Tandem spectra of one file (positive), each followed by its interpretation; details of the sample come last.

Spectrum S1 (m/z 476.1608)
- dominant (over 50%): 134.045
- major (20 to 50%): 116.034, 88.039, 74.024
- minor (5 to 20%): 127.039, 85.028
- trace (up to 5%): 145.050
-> Low-mass fragments fit 127.039 C6H7O3+, 116.034 C4H6NO3+, 88.039 C3H6NO2+, 85.028 C4H5O2+, 74.024 C2H4NO2+. Retention 88 s.

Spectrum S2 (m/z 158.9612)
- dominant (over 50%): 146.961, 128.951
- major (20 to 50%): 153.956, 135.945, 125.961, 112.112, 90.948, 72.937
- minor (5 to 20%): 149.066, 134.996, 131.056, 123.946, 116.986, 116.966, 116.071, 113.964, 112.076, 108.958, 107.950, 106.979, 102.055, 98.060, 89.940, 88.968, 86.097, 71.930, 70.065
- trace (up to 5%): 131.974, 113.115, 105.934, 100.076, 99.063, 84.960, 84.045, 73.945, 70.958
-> Likely inorganic or metal-containing ion. Confidence 0.80. Retention 112 s.

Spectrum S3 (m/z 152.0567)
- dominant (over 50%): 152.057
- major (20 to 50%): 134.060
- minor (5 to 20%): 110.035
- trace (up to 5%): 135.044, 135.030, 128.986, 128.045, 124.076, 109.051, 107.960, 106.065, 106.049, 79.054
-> Ion formula C5H6N5O+; adduct and structure open. Retention 104 s.

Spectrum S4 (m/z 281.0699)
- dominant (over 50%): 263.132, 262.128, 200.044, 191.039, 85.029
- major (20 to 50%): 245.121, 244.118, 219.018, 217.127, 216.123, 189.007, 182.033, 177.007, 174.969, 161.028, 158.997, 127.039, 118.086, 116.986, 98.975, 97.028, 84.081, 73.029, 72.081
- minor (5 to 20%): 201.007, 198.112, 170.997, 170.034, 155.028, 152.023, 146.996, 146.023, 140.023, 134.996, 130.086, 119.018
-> Likely calcium adduct ion: CaC9H20NO4Cl+. Confidence 0.56. Retention 89 s.

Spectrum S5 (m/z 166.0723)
- dominant (over 50%): 166.072 [C6H8N5O+ (precursor)]
- minor (5 to 20%): 149.046 [C6H5N4O+ (loss of NH3)], 124.051 [C5H6N3O+ (loss of CH2N2)]
- trace (up to 5%): 151.026, 142.967, 142.061, 138.054, 123.066 [C5H7N4+ (loss of HNCO)], 123.044, 122.060, 120.081, 120.052, 113.034, 110.060, 108.044, 107.024 [C5H3N2O+ (loss of CH5N3)], 96.053, 95.049
-> Tentatively 7-MeG, Cn1cnc2nc(N)nc(O)c21 (C6H7N5O, [M+H]+). Confidence 0.63. Retention 104 s.
Ranked candidates for C6H7N5O [M+H]+: 7-MeG, Cn1cnc2nc(N)nc(O)c21 0.63 | 9-Methylguanine, Cn1cnc2c(O)nc(N)nc21 0.06 | other 0.31

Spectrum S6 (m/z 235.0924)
- dominant (over 50%): 144.065 [C6H10NO3+ (loss of C2H5NO3)], 120.065 [C4H10NO3+], 74.060 [C3H8NO+]
- major (20 to 50%): 217.082 [C8H13N2O5+ (loss of H2O)], 171.076 [C7H11N2O3+ (loss of CH2O2 + H2O)], 102.055 [C4H8NO2+], 98.060 [C5H8NO+], 74.024 [C2H4NO2+], 70.029 [C3H4NO+]
- minor (5 to 20%): 235.093 [C8H15N2O6+ (precursor)], 200.055 [C8H10NO5+ (loss of H2O + NH3)], 189.131, 189.087 [C7H13N2O4+ (loss of CH2O2)], 154.050 [C7H8NO3+ (loss of CH7NO3)], 125.071 [C6H9N2O+], 118.086 [C5H12NO2+], 110.071, 88.039 [C3H6NO2+]
- trace (up to 5%): 143.081, 130.050, 84.044 [C4H6NO+], 70.065 [C4H8N+]
-> [M+H]+ of C8H14N2O6; a weak lead is beta-aspartyl-threonine, CC(O)C(NC(=O)CC(N)C(=O)O)C(=O)O or something close to it. Confidence 0.51. Retention 95 s.
Ranked candidates for C8H14N2O6 [M+H]+: beta-aspartyl-threonine, CC(O)C(NC(=O)CC(N)C(=O)O)C(=O)O 0.38 | aspartylthreonine, CC(O)C(NC(=O)C(N)CC(=O)O)C(=O)O 0.09 | other 0.53

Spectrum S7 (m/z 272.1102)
- dominant (over 50%): 272.110 [C10H19NNaO6+ (precursor)]
- minor (5 to 20%): 167.101, 112.050, 84.081 [C5H10N+], 70.065 [C4H8N+]
- trace (up to 5%): 254.134, 254.104, 230.133, 219.977, 201.123, 197.129, 177.007, 173.093, 169.133, 166.098, 158.093, 143.031 [C4H8NaO4+], 139.106, 129.102, 127.086, 116.071 [C5H10NO2+], 115.086, 115.051, 114.066, 112.087, 112.075, 110.071, 110.060 [C6H8NO+], 96.081 [C6H10N+], 86.096 [C5H12N+], 86.060 [C4H8NO+], 84.044 [C4H6NO+], 81.034 [C5H5O+], 72.081 [C4H10N+], 71.069, 71.049 [C4H7O+]
-> Tentatively CCOC1OC(CO)C(O)C(O)C1NC(C)=O (C10H19NO6, [M+Na]+). Another ion of the same compound would help confirm this. Confidence 0.65. Retention 108 s.

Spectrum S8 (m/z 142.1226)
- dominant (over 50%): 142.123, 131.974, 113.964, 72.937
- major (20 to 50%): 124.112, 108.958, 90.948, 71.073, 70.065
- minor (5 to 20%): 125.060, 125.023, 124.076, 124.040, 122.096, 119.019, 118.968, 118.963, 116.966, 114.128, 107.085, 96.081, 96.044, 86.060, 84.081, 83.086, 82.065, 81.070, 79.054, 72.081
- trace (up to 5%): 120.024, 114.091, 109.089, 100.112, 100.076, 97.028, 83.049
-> Tentative composition C8H16NO+. Retention 112 s.

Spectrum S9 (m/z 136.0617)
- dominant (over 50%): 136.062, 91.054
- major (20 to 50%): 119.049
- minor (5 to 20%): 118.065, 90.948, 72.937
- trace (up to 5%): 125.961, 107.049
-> Ion formula C5H6N5+; adduct and structure open. Retention 103 s.

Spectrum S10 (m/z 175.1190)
- dominant (over 50%): 70.065 [C4H8N+]
- major (20 to 50%): 175.119 [C6H15N4O2+ (precursor)], 116.071 [C5H10NO2+ (*CCCC(N)C(=O)O)], 112.076
- minor (5 to 20%): 158.092 [C6H12N3O2+ (loss of NH3)], 150.969, 132.958, 130.097 [C5H12N3O+ (loss of CH3NO)], 112.087 [C5H10N3+ (loss of CH5NO2)], 72.081 [C4H10N+]
- trace (up to 5%): 90.948, 84.081
-> Likely Arginine, NC(N)=NCCCC(N)C(=O)O (C6H14N4O2, [M+H]+). Confidence 0.82. Retention 81 s.
Ranked candidates for C6H14N4O2 [M+H]+: Arginine, NC(N)=NCCCC(N)C(=O)O 0.82 | other 0.18

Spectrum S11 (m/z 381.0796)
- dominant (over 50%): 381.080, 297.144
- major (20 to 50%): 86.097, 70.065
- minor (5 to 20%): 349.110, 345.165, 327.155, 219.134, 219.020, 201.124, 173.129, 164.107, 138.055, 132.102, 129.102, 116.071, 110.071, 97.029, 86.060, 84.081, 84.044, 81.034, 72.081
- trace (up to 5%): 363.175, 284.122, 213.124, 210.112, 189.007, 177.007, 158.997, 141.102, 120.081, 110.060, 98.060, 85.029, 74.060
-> Low-mass fragments fit 173.129 C8H17N2O2+, 164.107 C10H14NO+, 141.102 C7H13N2O+, 138.055 C7H8NO2+, 132.102 C6H14NO2+, 129.102 C6H13N2O+, 120.081 C8H10N+, 116.071 C5H10NO2+, 110.071 C5H8N3+, 110.060 C6H8NO+, 98.060 C5H8NO+, 97.029 C5H5O2+, 86.097 C5H12N+, 86.060 C4H8NO+, 85.029 C4H5O2+, 84.081 C5H10N+, 84.044 C4H6NO+, 81.034 C5H5O+, 74.060 C3H8NO+, 72.081 C4H10N+, 70.065 C4H8N+. Often a marker: 110.071 (histidine immonium), 86.097 (leucine or isoleucine immonium), 84.081 (lysine or pipecolate immonium); isomers are possible. Retention 80 s.

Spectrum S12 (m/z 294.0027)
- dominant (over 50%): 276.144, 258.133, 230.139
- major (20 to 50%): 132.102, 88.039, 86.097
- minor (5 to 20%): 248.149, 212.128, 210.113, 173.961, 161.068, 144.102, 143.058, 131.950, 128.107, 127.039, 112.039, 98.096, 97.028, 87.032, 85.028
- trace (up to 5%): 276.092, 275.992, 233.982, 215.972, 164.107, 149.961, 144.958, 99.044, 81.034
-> Low-mass fragments fit 127.039 C6H7O3+, 112.039 C5H6NO2+, 97.028 C5H5O2+, 88.039 C3H6NO2+, 86.097 C5H12N+, 85.028 C4H5O2+. Often a marker: 86.097 (leucine or isoleucine immonium); isomers are possible. Retention 88 s.

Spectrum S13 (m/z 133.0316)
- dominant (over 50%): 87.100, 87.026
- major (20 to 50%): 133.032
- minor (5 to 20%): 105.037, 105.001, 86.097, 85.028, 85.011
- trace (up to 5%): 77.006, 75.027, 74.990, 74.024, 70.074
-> Mass differences fit CH2O2 to 87.026, CH4S to 85.028. Low-mass fragments fit 85.028 C4H5O2+. Retention 97 s.

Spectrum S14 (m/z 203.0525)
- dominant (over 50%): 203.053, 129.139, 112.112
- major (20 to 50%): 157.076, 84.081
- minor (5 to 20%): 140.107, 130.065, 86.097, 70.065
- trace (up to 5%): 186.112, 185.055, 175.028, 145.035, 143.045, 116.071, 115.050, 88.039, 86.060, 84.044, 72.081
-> Low-mass fragments fit 157.076 C10H9N2+, 143.045 C5H7N2O3+, 130.065 C9H8N+. Retention 106 s.

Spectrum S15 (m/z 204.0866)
- dominant (over 50%): 138.055 [C7H8NO2+ (loss of CH6O3)], 126.055 [C6H8NO2+ (loss of C2H6O3)], 85.028 [C4H5O2+]
- major (20 to 50%): 204.086 [C8H14NO5+ (precursor)], 158.118, 144.066 [C6H10NO3+ (loss of C2H4O2)], 112.112, 98.060 [C5H8NO+], 96.044 [C5H6NO+], 84.045 [C4H6NO+]
- minor (5 to 20%): 186.076 [C8H12NO4+ (loss of H2O)], 168.066 [C8H10NO3+ (loss of 2 H2O)], 158.081 [C7H12NO3+ (loss of CH2O2)], 145.050 [C6H9O4+ (loss of C2H5NO)], 140.071 [C7H10NO2+ (loss of CH2O2 + H2O)], 129.139, 114.055 [C5H8NO2+ (loss of C3H6O3)], 113.115, 112.076 [C6H10NO+ (loss of C2H4O4)], 109.028 [C6H5O2+ (loss of C2H9NO3)], 102.055 [C4H8NO2+], 97.028 [C5H5O2+], 84.081 [C5H10N+]
- trace (up to 5%): 140.107, 130.142, 128.107, 127.039 [C6H7O3+ (loss of C2H7NO2)], 116.071, 110.060, 88.076, 86.097 [C5H12N+], 81.034, 80.050, 71.049 [C4H7O+], 70.065 [C4H8N+]
-> Tentatively N-acetylglucosamine, CC(=O)NC1C(O)OC(CO)C(O)C1O (C8H15NO6, [M+H-H2O]+). Confidence 0.55. Retention 90 s.
Ranked candidates: N-acetylglucosamine, CC(=O)NC1C(O)OC(CO)C(O)C1O as [M+H-H2O]+ 0.55 | N-Acetyl-glucopyranosylamine, CC(=O)NC1OC(CO)C(O)C(O)C1O as [M+H-H2O]+ 0.09 | CC1=NC2C(O1)OC(CO)C(O)C2O as [M+H]+ 0.03 | other 0.33

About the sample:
Species: Penicillium
Acquired on: Q Exactive
Preparation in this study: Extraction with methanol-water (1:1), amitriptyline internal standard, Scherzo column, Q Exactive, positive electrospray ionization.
This injection: method: Scherzo column, positive ESI, Q Exactive; material: fungal Filtrate; extract: methanol-water (1:1)
Project: Tomato Endophyte Positive Mode
Tags: Tomato, Endophyte
